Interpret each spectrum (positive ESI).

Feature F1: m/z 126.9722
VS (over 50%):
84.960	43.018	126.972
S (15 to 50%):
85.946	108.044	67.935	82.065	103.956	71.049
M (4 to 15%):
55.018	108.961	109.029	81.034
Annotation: Reads as inorganic or metal-containing ion. Estimated probability 0.80. The spectrum may be mixed. RT = 156 s Collision energy 30.

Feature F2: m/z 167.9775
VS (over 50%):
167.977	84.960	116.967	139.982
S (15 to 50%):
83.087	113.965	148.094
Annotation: Reads as inorganic or metal-containing ion. Estimated probability 0.80. RT = 156 s Collision energy 30.

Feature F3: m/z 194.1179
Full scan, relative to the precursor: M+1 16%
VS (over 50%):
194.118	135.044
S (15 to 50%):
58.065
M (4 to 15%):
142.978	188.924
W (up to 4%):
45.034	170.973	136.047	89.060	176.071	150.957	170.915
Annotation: Ion formula C11H16NO2+; adduct and structure open. A better scan would help confirm this. Estimated probability 0.97. RT = 156 s Collision energy 30.
Peak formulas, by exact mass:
- m/z 194.118 C11H16NO2+ (precursor)
- m/z 135.044 C8H7O2+ loss of C3H9N
- m/z 58.065 C3H8N+ loss of C8H8O2
- m/z 45.034 C2H5O+ loss of C9H11NO
Chance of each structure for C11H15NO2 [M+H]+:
- 1,3-Benzodioxolylbutanamine, CCC(N)Cc1ccc2c(c1)OCO2 24%
- not listed 76%

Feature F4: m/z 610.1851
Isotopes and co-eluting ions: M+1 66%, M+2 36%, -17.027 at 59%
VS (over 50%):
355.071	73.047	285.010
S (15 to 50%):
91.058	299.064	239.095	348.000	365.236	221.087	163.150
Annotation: Reads as siloxane background ion. Estimated probability 0.95. RT = 156 s Collision energy 30.

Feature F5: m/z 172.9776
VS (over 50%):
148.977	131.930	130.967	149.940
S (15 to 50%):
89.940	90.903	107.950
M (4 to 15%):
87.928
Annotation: Reads as inorganic or metal-containing ion. Estimated probability 0.80. The spectrum may be mixed. RT = 156 s Collision energy 30.

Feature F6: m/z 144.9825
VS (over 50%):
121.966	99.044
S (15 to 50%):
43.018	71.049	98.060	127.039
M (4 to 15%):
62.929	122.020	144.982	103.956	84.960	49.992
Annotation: Reads as inorganic or metal-containing ion. A better scan would help confirm this. Estimated probability 0.78. The spectrum may be mixed. RT = 156 s Collision energy 30.

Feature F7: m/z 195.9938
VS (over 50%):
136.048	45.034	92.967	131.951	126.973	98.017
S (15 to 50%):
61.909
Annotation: Reads as inorganic or metal-containing ion. A better scan would help confirm this. Estimated probability 0.78. RT = 155 s Collision energy 30.

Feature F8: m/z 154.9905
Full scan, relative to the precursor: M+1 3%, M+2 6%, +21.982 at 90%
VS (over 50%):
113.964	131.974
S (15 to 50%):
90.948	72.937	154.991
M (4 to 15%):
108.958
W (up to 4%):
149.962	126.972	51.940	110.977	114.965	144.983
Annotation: Reads as inorganic or metal-containing ion. Estimated probability 0.80. RT = 157 s Collision energy 30.

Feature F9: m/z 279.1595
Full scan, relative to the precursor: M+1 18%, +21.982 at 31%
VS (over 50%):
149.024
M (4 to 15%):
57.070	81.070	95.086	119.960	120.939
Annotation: [M+H]+ of C16H22O4; a weak lead is Dibutyl phthalate, CCCCOC(=O)c1ccccc1C(=O)OCCCC or something close to it. Estimated probability 0.66. RT = 156 s Collision energy 30.
Peak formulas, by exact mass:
- m/z 149.024 C8H5O3+ loss of C8H18O
- m/z 95.086 C7H11+ loss of C9H12O4
- m/z 81.070 C6H9+ loss of C10H14O4
- m/z 57.070 C4H9+
Chance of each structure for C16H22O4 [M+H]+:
- Dibutyl phthalate, CCCCOC(=O)c1ccccc1C(=O)OCCCC 66%
- Diisobutyl phthalate, CC(C)COC(=O)c1ccccc1C(=O)OCC(C)C 8%
- not listed 26%

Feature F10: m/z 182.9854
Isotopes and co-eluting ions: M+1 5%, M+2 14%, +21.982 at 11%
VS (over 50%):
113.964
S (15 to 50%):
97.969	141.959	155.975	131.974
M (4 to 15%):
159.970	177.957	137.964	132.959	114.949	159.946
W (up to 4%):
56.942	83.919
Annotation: Reads as inorganic or metal-containing ion. Estimated probability 0.80. RT = 156 s Collision energy 30.

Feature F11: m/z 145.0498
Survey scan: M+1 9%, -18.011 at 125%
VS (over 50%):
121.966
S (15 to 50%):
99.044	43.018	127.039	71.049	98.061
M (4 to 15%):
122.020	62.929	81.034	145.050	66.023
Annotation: Ion formula C6H9O4+; adduct and structure open. Some main peaks are unassigned, so the spectrum may be mixed. RT = 155 s Collision energy 30.

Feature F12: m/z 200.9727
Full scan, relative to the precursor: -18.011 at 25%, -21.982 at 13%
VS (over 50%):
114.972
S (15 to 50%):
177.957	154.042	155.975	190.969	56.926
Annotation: Reads as inorganic or metal-containing ion. Estimated probability 0.80. RT = 157 s Collision energy 30.

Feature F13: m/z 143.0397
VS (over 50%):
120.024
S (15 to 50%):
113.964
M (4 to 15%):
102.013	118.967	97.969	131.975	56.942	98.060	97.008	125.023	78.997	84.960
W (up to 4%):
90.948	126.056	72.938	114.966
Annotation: Small ions: 98.060 C5H8NO+. The spectrum may be mixed. RT = 156 s Collision energy 30.

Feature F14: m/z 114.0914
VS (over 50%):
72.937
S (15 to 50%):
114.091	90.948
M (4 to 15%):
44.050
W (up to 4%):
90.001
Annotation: Best ion formula, uncertain: C6H12NO+. Some main peaks are unassigned, so the spectrum may be mixed. The spectrum may be mixed. RT = 156 s Collision energy 30.

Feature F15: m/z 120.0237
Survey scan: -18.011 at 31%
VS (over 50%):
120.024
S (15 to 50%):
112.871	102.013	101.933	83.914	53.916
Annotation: Reads as inorganic or metal-containing ion. Estimated probability 0.65. RT = 156 s Collision energy 30.

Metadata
MS platform: Thermo Orbitrap Exploris 120
This injection: strain: isolate A40; material: sterilized milk culture; treatment: psychrophilic isolate inoculated, 6.5 C for 10 days; method: positive ion mode; group: psychrophile; chromatography: Reversed phase; ACQUITY UPLC HSS T3 (150 x 2.1mm,1.8um)
Study: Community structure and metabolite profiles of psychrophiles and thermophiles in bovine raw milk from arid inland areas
